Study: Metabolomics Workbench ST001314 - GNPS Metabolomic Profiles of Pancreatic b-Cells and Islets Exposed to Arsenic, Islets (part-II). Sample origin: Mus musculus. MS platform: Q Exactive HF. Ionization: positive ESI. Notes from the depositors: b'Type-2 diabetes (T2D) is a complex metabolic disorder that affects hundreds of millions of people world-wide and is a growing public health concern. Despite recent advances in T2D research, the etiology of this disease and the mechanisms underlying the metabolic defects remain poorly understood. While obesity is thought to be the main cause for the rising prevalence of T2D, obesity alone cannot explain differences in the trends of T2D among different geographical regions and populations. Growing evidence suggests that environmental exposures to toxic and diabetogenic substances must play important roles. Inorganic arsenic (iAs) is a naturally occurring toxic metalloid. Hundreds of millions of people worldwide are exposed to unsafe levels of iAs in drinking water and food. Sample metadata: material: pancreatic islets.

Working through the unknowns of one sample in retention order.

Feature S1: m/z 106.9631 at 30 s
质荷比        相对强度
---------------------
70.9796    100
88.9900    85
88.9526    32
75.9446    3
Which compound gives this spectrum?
Reads as inorganic or metal-containing ion. Confidence 0.65.

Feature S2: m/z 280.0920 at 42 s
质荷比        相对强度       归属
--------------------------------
221.0180   100        C5H11NaO6P+ (C3H9N lost)
164.9208   64
280.0918   59         C8H20NNaO6P+ precursor
104.1069   53         C5H14NO+
174.9687   53
222.8794   14
132.9585   11
86.0963    10         C5H12N+
186.9693   9
234.9885   8
220.9742   8
215.9705   7
262.0874   7
175.0001   5
80.9479    5
160.9527   5
144.9578   4
230.8690   4
Which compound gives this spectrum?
[M+Na]+ of C8H20NO6P; best candidate, uncertain: Glycero-3-phosphocholine, C[N+](C)(C)CCOP(=O)([O-])OCC(O)CO. Likely class: Glycerophospholipids. Confidence 0.58.
Ranked candidates for C8H20NO6P [M+Na]+: Glycero-3-phosphocholine, C[N+](C)(C)CCOP(=O)([O-])OCC(O)CO (0.58); beta-glycerylphosphocholine, C[N+](C)(C)CCOP(=O)([O-])OC(CO)CO (0.06); other (0.36)

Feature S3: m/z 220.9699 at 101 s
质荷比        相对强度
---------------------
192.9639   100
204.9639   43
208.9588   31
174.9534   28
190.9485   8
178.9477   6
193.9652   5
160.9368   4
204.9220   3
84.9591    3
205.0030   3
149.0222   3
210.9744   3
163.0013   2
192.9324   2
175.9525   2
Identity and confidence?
Reads as inorganic or metal-containing ion. Confidence 0.65.

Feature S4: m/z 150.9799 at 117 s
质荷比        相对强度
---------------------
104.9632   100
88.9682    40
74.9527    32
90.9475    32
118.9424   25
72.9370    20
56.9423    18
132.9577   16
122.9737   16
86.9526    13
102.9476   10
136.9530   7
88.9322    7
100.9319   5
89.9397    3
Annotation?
Reads as inorganic or metal-containing ion. Confidence 0.80.

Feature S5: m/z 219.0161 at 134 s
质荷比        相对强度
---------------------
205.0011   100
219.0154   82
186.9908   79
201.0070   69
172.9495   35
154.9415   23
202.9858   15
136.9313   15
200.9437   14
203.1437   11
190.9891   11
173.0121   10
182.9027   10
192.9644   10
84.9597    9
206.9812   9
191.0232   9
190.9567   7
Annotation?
Probably not a sample metabolite as such: iron adduct ion, FeC4H14NO4Na+. Confidence 0.86.

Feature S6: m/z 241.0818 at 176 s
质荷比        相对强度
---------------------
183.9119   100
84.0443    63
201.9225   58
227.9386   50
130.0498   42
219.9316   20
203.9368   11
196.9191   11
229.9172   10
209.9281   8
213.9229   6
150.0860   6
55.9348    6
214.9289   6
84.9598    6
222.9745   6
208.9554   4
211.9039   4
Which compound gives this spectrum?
No confident match or formula.

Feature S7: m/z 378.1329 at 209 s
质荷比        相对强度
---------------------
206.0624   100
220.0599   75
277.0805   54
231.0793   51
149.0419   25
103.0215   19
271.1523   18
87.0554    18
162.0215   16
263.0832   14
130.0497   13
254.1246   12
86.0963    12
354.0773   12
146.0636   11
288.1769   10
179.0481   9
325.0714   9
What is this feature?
Unassigned.

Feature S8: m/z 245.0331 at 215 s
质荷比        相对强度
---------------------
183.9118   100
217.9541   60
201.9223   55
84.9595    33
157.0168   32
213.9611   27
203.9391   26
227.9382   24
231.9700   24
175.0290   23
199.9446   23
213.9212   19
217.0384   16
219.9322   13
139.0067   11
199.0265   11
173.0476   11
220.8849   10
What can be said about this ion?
Reads as inorganic or metal-containing ion. Confidence 0.65.

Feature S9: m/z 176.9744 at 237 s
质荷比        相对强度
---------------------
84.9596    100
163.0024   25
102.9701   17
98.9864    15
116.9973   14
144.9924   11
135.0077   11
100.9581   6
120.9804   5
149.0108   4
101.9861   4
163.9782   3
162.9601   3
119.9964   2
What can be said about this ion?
Reads as inorganic or metal-containing ion. Confidence 0.80.

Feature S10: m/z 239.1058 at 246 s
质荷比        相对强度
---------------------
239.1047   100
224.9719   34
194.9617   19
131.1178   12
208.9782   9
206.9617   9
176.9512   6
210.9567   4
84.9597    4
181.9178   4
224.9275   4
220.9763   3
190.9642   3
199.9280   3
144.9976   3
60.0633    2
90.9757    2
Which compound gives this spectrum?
Ion formula C8H19N2O4S+; adduct and structure open.

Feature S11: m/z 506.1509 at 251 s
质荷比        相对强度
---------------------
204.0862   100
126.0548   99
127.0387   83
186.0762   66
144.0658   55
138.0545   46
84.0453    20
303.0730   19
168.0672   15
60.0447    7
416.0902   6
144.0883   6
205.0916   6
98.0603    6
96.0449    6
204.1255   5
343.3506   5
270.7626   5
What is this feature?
Not annotated.

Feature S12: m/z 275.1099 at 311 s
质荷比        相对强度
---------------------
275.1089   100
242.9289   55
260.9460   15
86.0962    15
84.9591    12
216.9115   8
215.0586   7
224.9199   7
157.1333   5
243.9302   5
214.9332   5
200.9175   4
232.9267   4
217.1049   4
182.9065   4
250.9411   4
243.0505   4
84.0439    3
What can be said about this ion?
Unknown.

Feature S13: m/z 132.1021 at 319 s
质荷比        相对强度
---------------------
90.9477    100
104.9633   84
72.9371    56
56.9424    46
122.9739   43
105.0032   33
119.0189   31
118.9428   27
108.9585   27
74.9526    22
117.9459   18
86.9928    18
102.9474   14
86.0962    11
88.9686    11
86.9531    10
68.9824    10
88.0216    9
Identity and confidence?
Ion formula C6H14NO2+; adduct and structure open. Some main peaks are unassigned, so the spectrum may be mixed.

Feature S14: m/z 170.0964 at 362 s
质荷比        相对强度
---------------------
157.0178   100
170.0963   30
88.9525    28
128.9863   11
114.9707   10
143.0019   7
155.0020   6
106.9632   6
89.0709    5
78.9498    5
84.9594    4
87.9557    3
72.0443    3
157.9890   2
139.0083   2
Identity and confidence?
Best ion formula, uncertain: C12H12N+. Some main peaks are unassigned, so the spectrum may be mixed.

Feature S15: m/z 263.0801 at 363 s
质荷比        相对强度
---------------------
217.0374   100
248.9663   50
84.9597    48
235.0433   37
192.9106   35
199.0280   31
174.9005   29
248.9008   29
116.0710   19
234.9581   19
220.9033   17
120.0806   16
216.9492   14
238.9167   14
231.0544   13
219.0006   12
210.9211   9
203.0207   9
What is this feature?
Mass differences fit CH4O to 231.0544, C2H6O to 217.0374.

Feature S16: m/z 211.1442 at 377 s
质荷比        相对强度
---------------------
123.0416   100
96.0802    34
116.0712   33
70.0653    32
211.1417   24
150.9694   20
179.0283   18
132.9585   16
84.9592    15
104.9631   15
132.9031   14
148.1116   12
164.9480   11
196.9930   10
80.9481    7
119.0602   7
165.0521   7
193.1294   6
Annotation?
Best ion formula, uncertain: C11H19N2O2+.

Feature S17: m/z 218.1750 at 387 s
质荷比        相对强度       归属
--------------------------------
218.1747   100        C11H24NO3+ precursor
58.0653    13         C3H8N+
205.0113   11
129.0909   5          C7H13O2+ (C4H11NO lost)
200.1643   2          C11H22NO2+ (H2O lost)
190.9946   2
62.0599    2          C2H8NO+
186.9994   2
175.0012   2
156.1749   1          C10H22N+ (CH2O3 lost)
84.9596    1
69.0699    1          C5H9+
156.9911   1
Best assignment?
Best ion formula, uncertain: C11H24NO3+. Confidence 0.51.

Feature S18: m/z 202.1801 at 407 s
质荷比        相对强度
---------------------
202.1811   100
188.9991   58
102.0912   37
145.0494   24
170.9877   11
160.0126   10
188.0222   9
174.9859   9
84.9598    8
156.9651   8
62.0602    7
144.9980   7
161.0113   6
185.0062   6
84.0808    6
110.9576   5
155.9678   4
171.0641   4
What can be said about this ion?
Ion formula C11H24NO2+; adduct and structure open.

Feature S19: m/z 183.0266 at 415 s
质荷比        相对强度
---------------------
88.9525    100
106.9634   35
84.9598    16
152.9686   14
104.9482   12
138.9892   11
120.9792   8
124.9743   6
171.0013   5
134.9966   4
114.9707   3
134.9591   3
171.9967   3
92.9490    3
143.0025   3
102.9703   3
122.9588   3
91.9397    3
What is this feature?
Reads as inorganic or metal-containing ion. Confidence 0.80.

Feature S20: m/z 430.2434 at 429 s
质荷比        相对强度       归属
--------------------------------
216.1228   100        C10H18NO4+
430.2430   46         C21H36NO8+ precursor
159.0651   25         C7H11O4+ (*CCOC(=O)CCC(=O)OC)
123.1168   25         C9H15+
115.0389   12         C5H7O3+ (*C(=O)CCC(=O)OC)
81.0699    7          C6H9+
102.0913   7          C5H12NO+
84.0808    6          C5H10N+ tetrahydropyridinium (piperidine type)
99.0440    6          C5H7O2+
176.0916   5          C7H14NO4+
217.1262   5
242.1383   4
What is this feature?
[M+H]+ of C21H35NO8, probably COC(=O)CCC(=O)OCCN1C(C)(C)CC(OC(=O)CCC(=O)OC)CC1(C)C. Likely class: Carboxylic acids and derivatives. Confidence 0.78.
Ranked candidates for C21H35NO8 [M+H]+: COC(=O)CCC(=O)OCCN1C(C)(C)CC(OC(=O)CCC(=O)OC)CC1(C)C (0.78); other (0.22)

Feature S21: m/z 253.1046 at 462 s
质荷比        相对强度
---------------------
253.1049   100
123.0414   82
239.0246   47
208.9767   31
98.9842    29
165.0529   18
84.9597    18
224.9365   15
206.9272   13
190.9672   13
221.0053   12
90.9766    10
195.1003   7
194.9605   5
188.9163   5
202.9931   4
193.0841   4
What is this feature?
Best ion formula, uncertain: C11H18NaO5+. This spectrum alone may not be enough to confirm it.

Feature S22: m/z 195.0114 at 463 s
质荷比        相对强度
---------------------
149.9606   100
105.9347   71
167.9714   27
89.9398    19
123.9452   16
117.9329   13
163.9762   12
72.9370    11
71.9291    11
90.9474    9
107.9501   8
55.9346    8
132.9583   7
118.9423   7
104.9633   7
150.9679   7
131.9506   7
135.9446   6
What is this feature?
Reads as inorganic or metal-containing ion. Confidence 0.80.

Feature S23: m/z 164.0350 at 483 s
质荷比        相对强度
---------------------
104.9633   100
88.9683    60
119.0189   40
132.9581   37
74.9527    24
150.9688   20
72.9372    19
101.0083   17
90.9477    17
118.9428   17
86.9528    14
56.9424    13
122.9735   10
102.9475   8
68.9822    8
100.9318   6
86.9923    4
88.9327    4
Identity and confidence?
Reads as inorganic or metal-containing ion. Confidence 0.80.

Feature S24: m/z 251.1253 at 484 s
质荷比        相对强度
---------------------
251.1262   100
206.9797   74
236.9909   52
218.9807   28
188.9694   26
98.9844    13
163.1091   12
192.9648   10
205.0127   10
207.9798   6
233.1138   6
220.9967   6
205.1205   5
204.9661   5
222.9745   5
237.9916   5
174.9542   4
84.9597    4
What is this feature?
Best ion formula, uncertain: C12H20NaO4+. This spectrum alone may not be enough to confirm it. Some main peaks are unassigned, so the spectrum may be mixed.

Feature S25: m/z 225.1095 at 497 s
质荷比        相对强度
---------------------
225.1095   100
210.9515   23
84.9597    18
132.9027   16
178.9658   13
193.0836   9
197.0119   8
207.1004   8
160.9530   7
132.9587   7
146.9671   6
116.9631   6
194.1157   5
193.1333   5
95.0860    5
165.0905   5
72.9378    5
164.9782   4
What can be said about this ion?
Ion C10H18NaO4+, likely [M+Na]+ of C10H18O4; structure open.
